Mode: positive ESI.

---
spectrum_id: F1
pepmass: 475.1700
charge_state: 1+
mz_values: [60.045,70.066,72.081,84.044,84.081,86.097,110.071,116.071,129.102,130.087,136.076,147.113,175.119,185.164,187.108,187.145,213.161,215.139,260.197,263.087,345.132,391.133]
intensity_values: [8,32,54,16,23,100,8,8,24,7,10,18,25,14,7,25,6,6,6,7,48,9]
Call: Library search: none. Tentative formulas, best first: C19H28KN6O6+, score 0.22. Small ions: 147.113 C6H15N2O2+, 136.076 C8H10NO+, 130.087 C6H12NO2+, 116.071 C5H10NO2+, 110.071 C5H8N3+, 86.097 C5H12N+, 84.081 C5H10N+, 84.044 C4H6NO+, 72.081 C4H10N+, 70.066 C4H8N+, 60.045 C2H6NO+. Often a marker: 86.097 (leucine or isoleucine immonium), 84.081 (lysine or pipecolate immonium), 84.044 (glutamate or glutamine fragment); isomers are possible. Retention 0.8 min.

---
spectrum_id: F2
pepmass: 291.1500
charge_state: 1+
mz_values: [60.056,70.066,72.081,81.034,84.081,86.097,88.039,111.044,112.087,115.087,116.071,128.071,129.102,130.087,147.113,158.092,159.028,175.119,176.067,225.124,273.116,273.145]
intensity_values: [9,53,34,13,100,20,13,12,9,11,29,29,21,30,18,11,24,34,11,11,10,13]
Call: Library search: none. Formula: undetermined. Small ions: 158.092 C6H12N3O2+, 147.113 C6H15N2O2+, 130.087 C6H12NO2+, 128.071 C6H10NO2+, 116.071 C5H10NO2+, 115.087 C5H11N2O+, 112.087 C5H10N3+, 88.039 C3H6NO2+, 86.097 C5H12N+, 84.081 C5H10N+, 81.034 C5H5O+, 72.081 C4H10N+, 70.066 C4H8N+. Often a marker: 86.097 (leucine or isoleucine immonium), 84.081 (lysine or pipecolate immonium), 70.066 (proline immonium); isomers are possible. Retention 0.3 min.

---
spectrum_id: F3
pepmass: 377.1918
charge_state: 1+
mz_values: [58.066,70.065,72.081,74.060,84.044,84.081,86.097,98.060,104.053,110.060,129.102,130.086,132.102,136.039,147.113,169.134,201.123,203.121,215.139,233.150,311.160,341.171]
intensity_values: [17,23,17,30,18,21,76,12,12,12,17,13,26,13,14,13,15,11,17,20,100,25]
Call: Ion formula probably C16H29N2O8+. Retention 0.5 min.
Peaks: 58.066 C3H8N+; 70.065 C4H8N+; 72.081 C4H10N+; 74.060 C3H8NO+; 84.044 C4H6NO+; 84.081 C5H10N+; 86.097 C5H12N+; 98.060 C5H8NO+; 110.060 C6H8NO+; 130.086 C6H12NO2+; 132.102 C6H14NO2+; 136.039 C7H6NO2+; 147.113 C6H15N2O2+; 169.134 C9H17N2O+; 201.123 C9H17N2O3+; 215.139 C10H19N2O3+; 233.150 C10H21N2O4+; 311.160 C15H23N2O5+; 341.171 C16H25N2O6+

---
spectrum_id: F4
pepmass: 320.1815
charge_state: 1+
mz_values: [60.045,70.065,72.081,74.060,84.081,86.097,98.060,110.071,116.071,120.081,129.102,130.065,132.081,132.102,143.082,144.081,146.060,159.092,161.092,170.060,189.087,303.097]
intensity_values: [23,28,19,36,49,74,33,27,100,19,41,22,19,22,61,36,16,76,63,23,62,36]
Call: Likely formula C13H25N3O6 ([M+H]+, ion C13H26N3O6+). Retention 0.6 min.
Peaks: 60.045 C2H6NO+; 70.065 C4H8N+; 72.081 C4H10N+; 74.060 C3H8NO+; 84.081 C5H10N+; 86.097 C5H12N+; 98.060 C5H8NO+; 110.071 C5H8N3+; 116.071 C5H10NO2+; 120.081 C8H10N+; 130.065 C9H8N+; 132.081 C9H10N+; 132.102 C6H14NO2+; 143.082 C6H11N2O2+; 144.081 C10H10N+; 146.060 C9H8NO+; 159.092 C10H11N2+; 161.092 C6H13N2O3+; 170.060 C11H8NO+; 189.087 C7H13N2O4+
Structure candidates for C13H25N3O6 [M+H]+, most likely first: Ser-Thr-Ile, CCC(C)C(NC(=O)C(NC(=O)C(N)CO)C(C)O)C(=O)O: 0.14; Ser-Thr-Leu, CC(C)CC(NC(=O)C(NC(=O)C(N)CO)C(C)O)C(=O)O: 0.10; something else: 0.76

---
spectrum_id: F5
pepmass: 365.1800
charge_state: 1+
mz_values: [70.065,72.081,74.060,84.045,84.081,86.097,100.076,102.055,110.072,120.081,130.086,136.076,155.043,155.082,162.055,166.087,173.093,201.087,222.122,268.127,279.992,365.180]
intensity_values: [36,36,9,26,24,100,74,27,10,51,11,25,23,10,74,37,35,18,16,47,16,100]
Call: Likely formula C15H26N4O5 ([M+Na]+, ion C15H26N4NaO5+). Another ion of the same compound would help confirm this. Retention 1.6 min.
Peaks: 70.065 C4H8N+; 72.081 C4H10N+; 74.060 C3H8NO+; 84.045 C4H6NO+; 84.081 C5H10N+; 86.097 C5H12N+; 100.076 C5H10NO+; 102.055 C4H8NO2+; 110.072 C5H8N3+; 120.081 C8H10N+; 130.086 C6H12NO2+; 136.076 C8H10NO+; 155.043 C4H8N2NaO3+; 155.082 C7H11N2O2+; 162.055 C9H8NO2+; 166.087 C9H12NO2+; 173.093 C7H13N2O3+; 201.087 C8H13N2O4+; 222.122 C9H17N3NaO2+; 268.127 C10H19N3NaO4+; 365.180 C15H26N4NaO5+ (precursor)

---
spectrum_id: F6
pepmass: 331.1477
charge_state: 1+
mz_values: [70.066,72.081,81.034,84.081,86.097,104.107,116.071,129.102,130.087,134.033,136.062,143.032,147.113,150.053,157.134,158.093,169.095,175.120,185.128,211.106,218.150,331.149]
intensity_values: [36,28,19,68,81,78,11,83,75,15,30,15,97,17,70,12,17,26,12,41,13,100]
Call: Likely formula C12H24N2O7 ([M+Na]+, ion C12H24N2NaO7+). Another ion of the same compound would help confirm this. Retention 0.3 min.
Peaks: 70.066 C4H8N+; 72.081 C4H10N+; 81.034 C5H5O+; 84.081 C5H10N+; 86.097 C5H12N+; 104.107 C5H14NO+; 116.071 C5H10NO2+; 130.087 C6H12NO2+; 143.032 C4H8NaO4+; 147.113 C6H15N2O2+; 150.053 C6H9NNaO2+; 157.134 C8H17N2O+; 169.095 C6H14N2NaO2+; 185.128 C9H17N2O2+; 211.106 C8H16N2NaO3+; 331.149 C12H24N2NaO7+ (precursor)

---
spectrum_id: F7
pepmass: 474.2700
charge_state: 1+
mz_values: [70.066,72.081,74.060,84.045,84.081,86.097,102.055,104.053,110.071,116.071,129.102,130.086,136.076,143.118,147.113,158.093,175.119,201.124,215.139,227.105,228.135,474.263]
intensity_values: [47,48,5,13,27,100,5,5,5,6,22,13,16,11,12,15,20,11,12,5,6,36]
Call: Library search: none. Formula: undetermined. Small ions: 158.093 C6H12N3O2+, 147.113 C6H15N2O2+, 143.118 C7H15N2O+, 136.076 C8H10NO+, 130.086 C6H12NO2+, 116.071 C5H10NO2+, 110.071 C5H8N3+, 102.055 C4H8NO2+, 86.097 C5H12N+, 84.081 C5H10N+, 84.045 C4H6NO+, 72.081 C4H10N+, 70.066 C4H8N+. Often a marker: 136.076 (tyrosine immonium), 86.097 (leucine or isoleucine immonium), 84.081 (lysine or pipecolate immonium); isomers are possible. Retention 0.7 min.

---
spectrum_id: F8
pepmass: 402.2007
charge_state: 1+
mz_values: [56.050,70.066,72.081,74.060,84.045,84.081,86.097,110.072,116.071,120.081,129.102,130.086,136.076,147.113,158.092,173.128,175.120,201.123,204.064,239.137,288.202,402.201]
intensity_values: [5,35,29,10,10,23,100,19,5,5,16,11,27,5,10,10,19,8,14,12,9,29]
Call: Likely formula C19H29N3O5 ([M+Na]+, ion C19H29N3NaO5+). Another ion of the same compound would help confirm this. Retention 1.9 min.
Peaks: 56.050 C3H6N+; 70.066 C4H8N+; 72.081 C4H10N+; 74.060 C3H8NO+; 84.045 C4H6NO+; 84.081 C5H10N+; 86.097 C5H12N+; 110.072 C5H8N3+; 116.071 C5H10NO2+; 120.081 C8H10N+; 130.086 C6H12NO2+; 136.076 C8H10NO+; 147.113 C6H15N2O2+; 158.092 C6H12N3O2+; 173.128 C8H17N2O2+; 201.123 C9H17N2O3+; 204.064 C9H11NNaO3+; 239.137 C10H20N2NaO3+; 402.201 C19H29N3NaO5+ (precursor)

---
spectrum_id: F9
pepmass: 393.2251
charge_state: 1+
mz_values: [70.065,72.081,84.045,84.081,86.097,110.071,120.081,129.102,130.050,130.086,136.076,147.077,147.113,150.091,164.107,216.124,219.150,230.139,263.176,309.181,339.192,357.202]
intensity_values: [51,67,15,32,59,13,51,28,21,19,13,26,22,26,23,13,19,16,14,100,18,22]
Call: Likely formula C17H32N2O8 ([M+H]+, ion C17H33N2O8+). Retention 0.7 min.
Peaks: 70.065 C4H8N+; 72.081 C4H10N+; 84.045 C4H6NO+; 84.081 C5H10N+; 86.097 C5H12N+; 120.081 C8H10N+; 130.050 C5H8NO3+; 130.086 C6H12NO2+; 136.076 C8H10NO+; 147.077 C5H11N2O3+; 147.113 C6H15N2O2+; 150.091 C9H12NO+; 164.107 C10H14NO+; 216.124 C10H18NO4+; 230.139 C11H20NO4+; 263.176 C15H23N2O2+; 309.181 C16H25N2O4+; 339.192 C17H27N2O5+; 357.202 C17H29N2O6+

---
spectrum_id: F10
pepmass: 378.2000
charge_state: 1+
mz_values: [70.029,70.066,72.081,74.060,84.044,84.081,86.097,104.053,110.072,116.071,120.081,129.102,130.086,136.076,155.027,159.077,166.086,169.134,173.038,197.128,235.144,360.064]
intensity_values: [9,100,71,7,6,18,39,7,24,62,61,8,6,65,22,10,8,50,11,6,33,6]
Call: Likely formula C17H29N3O5 ([M+Na]+, ion C17H29N3NaO5+). Another ion of the same compound would help confirm this. Retention 1.5 min.
Peaks: 70.029 C3H4NO+; 70.066 C4H8N+; 72.081 C4H10N+; 74.060 C3H8NO+; 84.044 C4H6NO+; 84.081 C5H10N+; 86.097 C5H12N+; 110.072 C5H8N3+; 116.071 C5H10NO2+; 120.081 C8H10N+; 130.086 C6H12NO2+; 136.076 C8H10NO+; 159.077 C6H11N2O3+; 166.086 C9H12NO2+; 169.134 C9H17N2O+; 235.144 C13H19N2O2+

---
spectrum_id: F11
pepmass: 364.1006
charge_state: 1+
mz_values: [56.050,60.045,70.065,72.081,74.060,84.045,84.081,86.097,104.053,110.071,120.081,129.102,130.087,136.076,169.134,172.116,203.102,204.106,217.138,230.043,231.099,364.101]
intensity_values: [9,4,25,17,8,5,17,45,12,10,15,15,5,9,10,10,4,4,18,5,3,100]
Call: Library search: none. Formula: undetermined. Small ions: 136.076 C8H10NO+, 130.087 C6H12NO2+, 120.081 C8H10N+, 110.071 C5H8N3+, 86.097 C5H12N+, 84.081 C5H10N+, 84.045 C4H6NO+, 74.060 C3H8NO+, 72.081 C4H10N+, 70.065 C4H8N+, 60.045 C2H6NO+, 56.050 C3H6N+. Often a marker: 136.076 (tyrosine immonium), 120.081 (phenylalanine immonium), 110.071 (histidine immonium); isomers are possible. Retention 1.1 min.

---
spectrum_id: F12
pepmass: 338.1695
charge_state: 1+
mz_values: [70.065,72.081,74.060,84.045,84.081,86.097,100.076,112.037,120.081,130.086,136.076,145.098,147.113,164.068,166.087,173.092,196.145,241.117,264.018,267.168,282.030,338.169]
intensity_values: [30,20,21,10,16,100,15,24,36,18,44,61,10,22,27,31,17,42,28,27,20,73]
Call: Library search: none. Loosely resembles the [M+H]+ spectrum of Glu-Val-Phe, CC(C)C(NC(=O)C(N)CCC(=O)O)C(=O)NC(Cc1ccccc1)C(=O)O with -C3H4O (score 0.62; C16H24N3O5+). Formula: undetermined. Small ions: 173.092 C7H13N2O3+, 147.113 C6H15N2O2+, 145.098 C6H13N2O2+, 136.076 C8H10NO+, 130.086 C6H12NO2+, 120.081 C8H10N+, 100.076 C5H10NO+, 86.097 C5H12N+, 84.081 C5H10N+, 84.045 C4H6NO+, 74.060 C3H8NO+, 72.081 C4H10N+, 70.065 C4H8N+. Often a marker: 136.076 (tyrosine immonium), 120.081 (phenylalanine immonium), 86.097 (leucine or isoleucine immonium); isomers are possible. Retention 1.5 min.

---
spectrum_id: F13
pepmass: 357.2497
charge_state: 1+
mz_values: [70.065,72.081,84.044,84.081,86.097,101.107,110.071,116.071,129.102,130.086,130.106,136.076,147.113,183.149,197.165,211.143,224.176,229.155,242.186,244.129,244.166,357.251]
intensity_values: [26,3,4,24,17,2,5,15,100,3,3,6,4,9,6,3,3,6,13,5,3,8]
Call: [M+H]+ of C17H32N4O4; a weak lead is Lys-Leu-Pro, CC(C)CC(NC(=O)C(N)CCCCN)C(=O)N1CCCC1C(=O)O or something close to it. Retention 0.6 min.
Peaks: 70.065 C4H8N+; 84.081 C5H10N+; 86.097 C5H12N+; 110.071 C5H8N3+; 116.071 C5H10NO2+; 136.076 C8H10NO+; 147.113 C6H15N2O2+; 183.149 C10H19N2O+; 197.165 C11H21N2O+; 229.155 C11H21N2O3+; 242.186 C12H24N3O2+; 244.129 C10H18N3O4+; 357.251 C17H33N4O4+ (precursor)
Structure candidates for C17H32N4O4 [M+H]+, most likely first: Lys-Leu-Pro, CC(C)CC(NC(=O)C(N)CCCCN)C(=O)N1CCCC1C(=O)O: 0.22; Lys-Ile-Pro, CCC(C)C(NC(=O)C(N)CCCCN)C(=O)N1CCCC1C(=O)O: 0.15; something else: 0.63

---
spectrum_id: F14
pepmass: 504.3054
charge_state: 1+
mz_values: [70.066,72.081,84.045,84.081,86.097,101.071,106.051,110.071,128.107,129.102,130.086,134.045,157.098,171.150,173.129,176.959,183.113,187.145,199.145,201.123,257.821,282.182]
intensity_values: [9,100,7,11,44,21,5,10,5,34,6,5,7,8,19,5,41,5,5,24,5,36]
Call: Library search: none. Formula: undetermined. Small ions: 171.150 C9H19N2O+, 157.098 C7H13N2O2+, 128.107 C7H14NO+, 110.071 C5H8N3+, 101.071 C4H9N2O+, 86.097 C5H12N+, 84.081 C5H10N+, 84.045 C4H6NO+, 72.081 C4H10N+, 70.066 C4H8N+. Often a marker: 86.097 (leucine or isoleucine immonium); isomers are possible. Retention 1.7 min.

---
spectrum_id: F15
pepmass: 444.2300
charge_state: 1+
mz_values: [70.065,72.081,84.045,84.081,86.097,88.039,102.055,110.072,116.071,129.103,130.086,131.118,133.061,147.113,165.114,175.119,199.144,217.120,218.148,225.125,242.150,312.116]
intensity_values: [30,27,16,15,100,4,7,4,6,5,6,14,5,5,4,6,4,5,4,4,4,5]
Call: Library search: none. Formula: undetermined. Small ions: 131.118 C6H15N2O+, 130.086 C6H12NO2+, 116.071 C5H10NO2+, 102.055 C4H8NO2+, 86.097 C5H12N+, 84.081 C5H10N+, 84.045 C4H6NO+, 72.081 C4H10N+, 70.065 C4H8N+. Often a marker: 86.097 (leucine or isoleucine immonium), 84.081 (lysine or pipecolate immonium), 84.045 (glutamate or glutamine fragment); isomers are possible. Retention 1.7 min.

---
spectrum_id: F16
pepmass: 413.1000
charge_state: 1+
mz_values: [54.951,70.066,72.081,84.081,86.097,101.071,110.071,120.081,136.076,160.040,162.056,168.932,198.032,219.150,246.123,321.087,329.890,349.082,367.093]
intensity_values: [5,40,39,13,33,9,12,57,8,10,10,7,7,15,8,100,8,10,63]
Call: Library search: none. Formula: undetermined. Small ions: 120.081 C8H10N+, 110.071 C5H8N3+, 101.071 C4H9N2O+, 86.097 C5H12N+, 84.081 C5H10N+, 72.081 C4H10N+, 70.066 C4H8N+. Often a marker: 120.081 (phenylalanine immonium), 86.097 (leucine or isoleucine immonium), 70.066 (proline immonium); isomers are possible. Retention 1.6 min.

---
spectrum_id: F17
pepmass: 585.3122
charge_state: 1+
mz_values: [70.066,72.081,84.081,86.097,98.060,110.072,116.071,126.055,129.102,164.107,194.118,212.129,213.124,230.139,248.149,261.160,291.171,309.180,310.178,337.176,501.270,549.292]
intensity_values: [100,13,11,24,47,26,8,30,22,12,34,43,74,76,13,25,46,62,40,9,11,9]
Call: Likely formula C27H44N4O10 ([M+H]+, ion C27H45N4O10+). Retention 2.0 min.
Peaks: 70.066 C4H8N+; 72.081 C4H10N+; 84.081 C5H10N+; 86.097 C5H12N+; 98.060 C5H8NO+; 110.072 C5H8N3+; 116.071 C5H10NO2+; 126.055 C6H8NO2+; 164.107 C10H14NO+; 194.118 C11H16NO2+; 212.129 C11H18NO3+; 213.124 C10H17N2O3+; 230.139 C11H20NO4+; 248.149 C11H22NO5+; 261.160 C15H21N2O2+; 291.171 C16H23N2O3+; 309.180 C16H25N2O4+; 337.176 C17H25N2O5+; 549.292 C27H41N4O8+
Structure candidates for C27H44N4O10 [M+H]+, most likely first: CC(C)CC(NCC(=O)C(O)C(O)C(O)CO)C(=O)N1CCCC1C(=O)N1CCCC1C(=O)N1CCCC1C(=O)O (in silico): 0.11; CCC(C)C(NCC(=O)C(O)C(O)C(O)CO)C(=O)N1CCCC1C(=O)N1CCCC1C(=O)N1CCCC1C(=O)O (in silico): 0.03; something else: 0.86

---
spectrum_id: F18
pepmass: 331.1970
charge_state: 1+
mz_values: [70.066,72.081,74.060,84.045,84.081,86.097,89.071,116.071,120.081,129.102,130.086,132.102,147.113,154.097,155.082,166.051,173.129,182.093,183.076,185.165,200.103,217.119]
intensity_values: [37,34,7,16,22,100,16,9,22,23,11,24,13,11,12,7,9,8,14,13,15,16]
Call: Likely formula C14H26N4O5 ([M+H]+, ion C14H27N4O5+). A better scan would help confirm this. Retention 0.8 min.
Peaks: 70.066 C4H8N+; 72.081 C4H10N+; 74.060 C3H8NO+; 84.045 C4H6NO+; 84.081 C5H10N+; 86.097 C5H12N+; 89.071 C3H9N2O+; 116.071 C5H10NO2+; 120.081 C8H10N+; 130.086 C6H12NO2+; 132.102 C6H14NO2+; 147.113 C6H15N2O2+; 154.097 C7H12N3O+; 155.082 C7H11N2O2+; 166.051 C8H8NO3+; 173.129 C8H17N2O2+; 182.093 C8H12N3O2+; 183.076 C8H11N2O3+; 185.165 C10H21N2O+; 200.103 C8H14N3O3+; 217.119 C9H17N2O4+
Structure candidates for C14H26N4O5 [M+H]+, most likely first: Ala-Gln-Ile, CCC(C)C(NC(=O)C(CCC(N)=O)NC(=O)C(C)N)C(=O)O: 0.06; Ala-Gln-Leu, CC(C)CC(NC(=O)C(CCC(N)=O)NC(=O)C(C)N)C(=O)O: 0.04; something else: 0.90

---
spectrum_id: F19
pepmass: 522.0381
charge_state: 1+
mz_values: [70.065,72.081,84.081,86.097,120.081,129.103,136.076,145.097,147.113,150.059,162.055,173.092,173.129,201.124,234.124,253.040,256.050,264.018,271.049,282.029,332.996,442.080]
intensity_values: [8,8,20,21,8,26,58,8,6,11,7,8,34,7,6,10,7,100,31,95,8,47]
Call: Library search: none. Formula: undetermined. Small ions: 173.129 C8H17N2O2+, 173.092 C7H13N2O3+, 147.113 C6H15N2O2+, 145.097 C6H13N2O2+, 136.076 C8H10NO+, 120.081 C8H10N+, 86.097 C5H12N+, 84.081 C5H10N+, 72.081 C4H10N+, 70.065 C4H8N+. Often a marker: 136.076 (tyrosine immonium), 86.097 (leucine or isoleucine immonium), 84.081 (lysine or pipecolate immonium); isomers are possible. Retention 1.8 min.

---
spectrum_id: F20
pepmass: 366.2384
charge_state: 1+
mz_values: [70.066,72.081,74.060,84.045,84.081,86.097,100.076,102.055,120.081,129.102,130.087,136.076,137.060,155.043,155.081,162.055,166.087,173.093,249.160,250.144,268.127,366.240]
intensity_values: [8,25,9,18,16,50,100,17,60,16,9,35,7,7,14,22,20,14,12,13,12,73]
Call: Likely formula C19H31N3O4 ([M+H]+, ion C19H32N3O4+). A better scan would help confirm this. Retention 1.5 min.
Peaks: 70.066 C4H8N+; 72.081 C4H10N+; 74.060 C3H8NO+; 84.045 C4H6NO+; 84.081 C5H10N+; 86.097 C5H12N+; 100.076 C5H10NO+; 102.055 C4H8NO2+; 120.081 C8H10N+; 130.087 C6H12NO2+; 136.076 C8H10NO+; 137.060 C8H9O2+; 155.081 C7H11N2O2+; 162.055 C9H8NO2+; 166.087 C9H12NO2+; 173.093 C7H13N2O3+; 249.160 C14H21N2O2+; 250.144 C14H20NO3+; 366.240 C19H32N3O4+ (precursor)
Structure candidates for C19H31N3O4 [M+H]+, most likely first: COc1cc(CCC(=O)NCCCCNCCCNC(C)=O)ccc1O (in silico): 0.15; something else: 0.85

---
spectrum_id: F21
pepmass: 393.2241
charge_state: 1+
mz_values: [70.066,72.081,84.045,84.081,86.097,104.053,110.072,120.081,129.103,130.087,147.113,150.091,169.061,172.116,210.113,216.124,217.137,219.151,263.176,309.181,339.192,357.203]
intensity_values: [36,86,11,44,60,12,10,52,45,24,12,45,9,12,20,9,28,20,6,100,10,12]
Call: Likely formula C17H32N2O8 ([M+H]+, ion C17H33N2O8+). Retention 1.2 min.
Peaks: 70.066 C4H8N+; 72.081 C4H10N+; 84.045 C4H6NO+; 84.081 C5H10N+; 86.097 C5H12N+; 120.081 C8H10N+; 130.087 C6H12NO2+; 147.113 C6H15N2O2+; 150.091 C9H12NO+; 169.061 C7H9N2O3+; 210.113 C11H16NO3+; 216.124 C10H18NO4+; 263.176 C15H23N2O2+; 309.181 C16H25N2O4+; 339.192 C17H27N2O5+; 357.203 C17H29N2O6+

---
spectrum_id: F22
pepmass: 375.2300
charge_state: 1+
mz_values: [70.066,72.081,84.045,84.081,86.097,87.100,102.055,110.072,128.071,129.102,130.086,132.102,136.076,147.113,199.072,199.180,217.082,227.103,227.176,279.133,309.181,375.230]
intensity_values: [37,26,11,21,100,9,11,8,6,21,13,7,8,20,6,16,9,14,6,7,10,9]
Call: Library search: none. Formula: undetermined. Small ions: 147.113 C6H15N2O2+, 136.076 C8H10NO+, 132.102 C6H14NO2+, 128.071 C6H10NO2+, 110.072 C5H8N3+, 102.055 C4H8NO2+, 86.097 C5H12N+, 84.081 C5H10N+, 84.045 C4H6NO+, 72.081 C4H10N+, 70.066 C4H8N+. Often a marker: 86.097 (leucine or isoleucine immonium), 84.081 (lysine or pipecolate immonium), 70.066 (proline immonium); isomers are possible. Retention 1.0 min.

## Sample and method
Sample origin: Mus musculus
Acquired on: Q Exactive
Preparation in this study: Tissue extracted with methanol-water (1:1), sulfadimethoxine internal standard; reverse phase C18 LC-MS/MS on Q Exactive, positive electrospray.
Extract: methanol-water (1:1)
Method: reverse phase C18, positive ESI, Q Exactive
Material: caecum
Study: ABX 3D Mouse Plates 1-16
Accession: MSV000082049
